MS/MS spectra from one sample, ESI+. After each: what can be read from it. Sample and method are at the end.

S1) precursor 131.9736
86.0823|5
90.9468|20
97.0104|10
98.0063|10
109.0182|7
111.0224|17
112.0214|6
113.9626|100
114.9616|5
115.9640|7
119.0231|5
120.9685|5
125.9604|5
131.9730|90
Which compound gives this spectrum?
Reads as inorganic or metal-containing ion. Estimated probability 0.80. Eluted at 14.9 min.

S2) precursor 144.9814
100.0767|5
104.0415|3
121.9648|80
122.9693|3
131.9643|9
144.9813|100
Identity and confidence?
Reads as inorganic or metal-containing ion. Estimated probability 0.80. Eluted at 11.1 min.

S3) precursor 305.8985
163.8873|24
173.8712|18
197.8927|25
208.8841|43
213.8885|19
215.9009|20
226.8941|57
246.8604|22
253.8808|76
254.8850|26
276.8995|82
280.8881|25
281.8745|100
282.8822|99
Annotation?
Reads as inorganic or metal-containing ion. Estimated probability 0.80. Eluted at 14.9 min.

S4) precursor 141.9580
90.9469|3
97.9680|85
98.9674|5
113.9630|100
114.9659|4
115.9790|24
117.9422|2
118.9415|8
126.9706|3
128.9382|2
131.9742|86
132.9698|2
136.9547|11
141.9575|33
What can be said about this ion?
Reads as inorganic or metal-containing ion. Estimated probability 0.80. Eluted at 14.9 min.

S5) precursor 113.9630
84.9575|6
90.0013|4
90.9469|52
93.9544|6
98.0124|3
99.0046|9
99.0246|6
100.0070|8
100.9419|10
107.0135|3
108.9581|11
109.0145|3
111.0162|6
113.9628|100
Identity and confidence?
Reads as inorganic or metal-containing ion. Estimated probability 0.80. Eluted at 14.8 min.

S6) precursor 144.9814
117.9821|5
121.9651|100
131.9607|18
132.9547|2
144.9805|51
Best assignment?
Reads as inorganic or metal-containing ion. Estimated probability 0.80. Eluted at 12.9 min.

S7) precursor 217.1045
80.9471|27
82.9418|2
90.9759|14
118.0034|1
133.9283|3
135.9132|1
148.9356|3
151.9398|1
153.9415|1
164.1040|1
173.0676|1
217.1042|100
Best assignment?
Reads as inorganic or metal-containing ion. Estimated probability 0.80. Eluted at 14.2 min.

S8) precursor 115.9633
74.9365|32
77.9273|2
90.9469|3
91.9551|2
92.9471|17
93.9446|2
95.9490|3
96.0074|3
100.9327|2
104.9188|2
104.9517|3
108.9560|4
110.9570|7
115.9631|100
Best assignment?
Reads as inorganic or metal-containing ion. Estimated probability 0.80. Eluted at 14.8 min.

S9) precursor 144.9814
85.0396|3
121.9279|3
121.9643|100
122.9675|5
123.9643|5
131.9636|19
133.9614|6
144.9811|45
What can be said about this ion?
Reads as inorganic or metal-containing ion. Estimated probability 0.80. Eluted at 12.2 min.

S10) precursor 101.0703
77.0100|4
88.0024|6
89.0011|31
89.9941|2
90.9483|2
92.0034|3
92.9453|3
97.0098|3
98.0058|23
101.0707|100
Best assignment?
Tentative composition C4H9N2O+. This scan alone may not settle the call. Eluted at 14.7 min.

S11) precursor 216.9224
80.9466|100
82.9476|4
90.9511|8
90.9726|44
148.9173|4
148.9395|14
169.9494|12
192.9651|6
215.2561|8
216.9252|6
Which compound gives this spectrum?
Probably not a sample metabolite as such: salt cluster ion, C2O2ClF3Na3+. Estimated probability 0.97. Eluted at 14.2 min.

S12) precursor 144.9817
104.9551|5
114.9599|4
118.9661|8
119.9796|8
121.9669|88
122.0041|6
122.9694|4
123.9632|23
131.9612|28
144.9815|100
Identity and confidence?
Reads as inorganic or metal-containing ion. Estimated probability 0.80. Eluted at 11.6 min.

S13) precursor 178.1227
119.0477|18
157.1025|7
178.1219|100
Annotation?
Ion formula C11H16NO+; adduct and structure open. This scan alone may not settle the call. Estimated probability 0.94. Eluted at 10.7 min.
Assigned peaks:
  119.0477 C8H7O+
  178.1219 C11H16NO+ (precursor)
Chance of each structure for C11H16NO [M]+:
  trimethyl(phenacyl)azanium, C[N+](C)(C)CC(=O)c1ccccc1, p=0.23
  (2-formylphenyl)methyl-trimethylazanium, C[N+](C)(C)Cc1ccccc1C=O, p=0.14
  [(E)-2-(4-hydroxyphenyl)ethenyl]-trimethylazanium, C[N+](C)(C)C=Cc1ccc(O)cc1, p=0.10
  trimethyl-(4-methylbenzoyl)azanium, Cc1ccc(C(=O)[N+](C)(C)C)cc1, p=0.04
  none of these, p=0.49

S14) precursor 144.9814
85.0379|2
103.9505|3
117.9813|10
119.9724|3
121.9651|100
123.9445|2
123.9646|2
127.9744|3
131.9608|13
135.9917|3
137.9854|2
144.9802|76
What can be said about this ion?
Reads as inorganic or metal-containing ion. Estimated probability 0.80. Eluted at 13.4 min.

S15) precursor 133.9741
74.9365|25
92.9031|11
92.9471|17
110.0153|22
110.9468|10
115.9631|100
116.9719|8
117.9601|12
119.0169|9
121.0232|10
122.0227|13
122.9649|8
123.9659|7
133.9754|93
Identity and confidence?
Reads as inorganic or metal-containing ion. This scan alone may not settle the call. Estimated probability 0.78. Eluted at 14.8 min.

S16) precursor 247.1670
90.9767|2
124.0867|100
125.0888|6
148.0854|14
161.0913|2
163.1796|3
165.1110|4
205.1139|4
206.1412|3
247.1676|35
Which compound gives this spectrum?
Tentative composition C12H19N6+. Estimated probability 0.74. Eluted at 14.7 min.
Assigned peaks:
  124.0867 C6H10N3+
  148.0854 C8H10N3+
  247.1676 C12H19N6+ (precursor)

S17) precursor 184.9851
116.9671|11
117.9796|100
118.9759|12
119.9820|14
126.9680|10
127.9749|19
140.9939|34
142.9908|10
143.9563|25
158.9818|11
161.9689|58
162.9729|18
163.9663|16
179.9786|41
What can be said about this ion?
Reads as inorganic or metal-containing ion. Estimated probability 0.80. Eluted at 13.3 min.

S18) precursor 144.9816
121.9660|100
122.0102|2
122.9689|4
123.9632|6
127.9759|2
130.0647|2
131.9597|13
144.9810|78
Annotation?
Reads as inorganic or metal-containing ion. Estimated probability 0.80. Eluted at 14.2 min.

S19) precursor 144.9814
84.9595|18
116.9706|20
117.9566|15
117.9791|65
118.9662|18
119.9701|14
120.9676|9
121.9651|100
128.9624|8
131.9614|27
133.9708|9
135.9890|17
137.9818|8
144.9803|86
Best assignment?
Reads as inorganic or metal-containing ion. Estimated probability 0.80. Eluted at 14.8 min.

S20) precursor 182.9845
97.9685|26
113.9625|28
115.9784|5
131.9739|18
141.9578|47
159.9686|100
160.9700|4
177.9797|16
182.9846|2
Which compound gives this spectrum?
Reads as inorganic or metal-containing ion. Estimated probability 0.80. Eluted at 14.8 min.

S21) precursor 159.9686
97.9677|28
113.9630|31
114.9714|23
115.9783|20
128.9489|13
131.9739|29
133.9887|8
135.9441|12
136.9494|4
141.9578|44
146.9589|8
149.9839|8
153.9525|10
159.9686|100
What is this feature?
Reads as inorganic or metal-containing ion. Estimated probability 0.80. Eluted at 14.9 min.

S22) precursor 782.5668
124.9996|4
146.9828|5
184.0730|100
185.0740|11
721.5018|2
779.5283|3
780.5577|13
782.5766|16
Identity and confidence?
Tentative composition C44H81NO8P+. Likely class: Glycerophospholipids. Estimated probability 0.70. Eluted at 11.8 min.
Assigned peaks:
  146.9828 C4H4O4P+
  184.0730 C5H15NO4P+
  782.5766 C44H81NO8P+ (precursor)

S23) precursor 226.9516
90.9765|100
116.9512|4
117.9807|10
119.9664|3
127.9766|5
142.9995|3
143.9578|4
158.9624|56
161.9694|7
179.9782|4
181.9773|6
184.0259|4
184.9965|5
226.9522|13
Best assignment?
Reads as inorganic or metal-containing ion. Estimated probability 0.80. Eluted at 14.2 min.

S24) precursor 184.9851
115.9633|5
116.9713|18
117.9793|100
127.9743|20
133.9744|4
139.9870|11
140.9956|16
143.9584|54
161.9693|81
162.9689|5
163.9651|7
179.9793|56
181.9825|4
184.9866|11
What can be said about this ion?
Reads as inorganic or metal-containing ion. Estimated probability 0.80. Eluted at 14.8 min.

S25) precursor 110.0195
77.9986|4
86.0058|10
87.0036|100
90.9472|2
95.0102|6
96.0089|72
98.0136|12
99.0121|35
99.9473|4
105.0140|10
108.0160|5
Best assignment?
Probably not a sample metabolite as such: magnesium adduct ion, MgC2H7O2Na+. Estimated probability 0.81. Eluted at 14.9 min.

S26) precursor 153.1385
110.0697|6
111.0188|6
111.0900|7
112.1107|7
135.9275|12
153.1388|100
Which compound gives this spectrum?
Tentative composition C9H17N2+. Eluted at 12.6 min.

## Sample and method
Organism: Mus musculus
Mass spectrometer: maXis
Title: CalTech murine model autism study
Keywords: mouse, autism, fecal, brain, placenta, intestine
